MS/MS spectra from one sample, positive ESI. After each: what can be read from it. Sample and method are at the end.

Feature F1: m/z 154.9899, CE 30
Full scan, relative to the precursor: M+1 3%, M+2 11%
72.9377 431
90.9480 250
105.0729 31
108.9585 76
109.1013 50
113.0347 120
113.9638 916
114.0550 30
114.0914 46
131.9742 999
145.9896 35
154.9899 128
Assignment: Reads as inorganic or metal-containing ion. tR 512 s.

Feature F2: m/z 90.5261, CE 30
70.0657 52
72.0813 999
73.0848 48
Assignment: Not annotated. The spectrum may be mixed. tR 512 s.

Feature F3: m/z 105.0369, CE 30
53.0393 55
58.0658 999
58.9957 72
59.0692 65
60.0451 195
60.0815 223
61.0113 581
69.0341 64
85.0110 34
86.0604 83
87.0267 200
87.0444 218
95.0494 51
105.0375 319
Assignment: Composition C4H9OS+; not identified further. A better scan would help confirm this. tR 511 s.

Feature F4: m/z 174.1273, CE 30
57.0342 66
86.0969 602 C5H12N+ (loss of C7H4)
87.1000 46
118.0653 112 C8H8N+ (loss of C4H8)
128.0706 98
128.1070 183
132.0807 111 C9H10N+ (loss of C3H6)
132.1017 178
145.0972 45
146.0602 76
146.0808 80
151.9375 108
156.0653 46
174.1273 999 precursor
Assignment: Best ion formula, uncertain: C12H16N+. The spectrum may be mixed. tR 513 s.
Ranked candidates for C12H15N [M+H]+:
- 13% 3-(2-methylpropyl)-1H-indole, CC(C)Cc1c[nH]c2ccccc12
- 6% 3-butyl-1H-indole, CCCCc1c[nH]c2ccccc12
- 81% none of these

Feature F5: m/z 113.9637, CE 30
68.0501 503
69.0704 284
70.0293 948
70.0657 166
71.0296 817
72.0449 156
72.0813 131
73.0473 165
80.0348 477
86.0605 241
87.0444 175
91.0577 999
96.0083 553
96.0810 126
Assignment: No confident match or formula. The spectrum may be mixed. tR 511 s.

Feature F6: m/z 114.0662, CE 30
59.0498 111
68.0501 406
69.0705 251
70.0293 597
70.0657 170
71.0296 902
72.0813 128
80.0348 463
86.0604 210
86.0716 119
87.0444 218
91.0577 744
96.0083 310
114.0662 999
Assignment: Best ion formula, uncertain: C4H8N3O+. The call may need more than this one scan. The spectrum may be mixed. tR 511 s.

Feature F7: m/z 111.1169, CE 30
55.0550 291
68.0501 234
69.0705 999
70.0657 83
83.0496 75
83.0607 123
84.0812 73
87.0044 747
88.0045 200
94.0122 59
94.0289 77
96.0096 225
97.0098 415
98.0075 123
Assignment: Best ion formula, uncertain: C8H15+. The spectrum may be mixed. tR 512 s.

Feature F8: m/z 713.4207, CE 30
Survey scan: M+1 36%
81.0704 38
84.0812 129 C5H10N+
115.0390 34
123.1168 246 C9H15+
159.0649 73 C7H11O4+
166.1588 74 C11H20N+
202.1071 55 C9H16NO4+
216.1228 999 C10H18NO4+
217.1260 49
242.1383 57 C12H20NO4+
285.1802 63 C14H25N2O4+
298.2009 252 C16H28NO4+
324.2168 30
499.3011 90 C25H43N2O8+
Assignment: Best ion formula, uncertain: C36H61N2O12+. tR 512 s.

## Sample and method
Source: Mus musculus
MS platform: Thermo Q Exactive Orbitrap
Method: positive mode
Material: kidney
Time: day 21 after surgery
Strain: C57BL/6
Treatment: unilateral ischemia-reperfusion (UIR)
Run details: fg-4592(10 mg/kg): 10
Project: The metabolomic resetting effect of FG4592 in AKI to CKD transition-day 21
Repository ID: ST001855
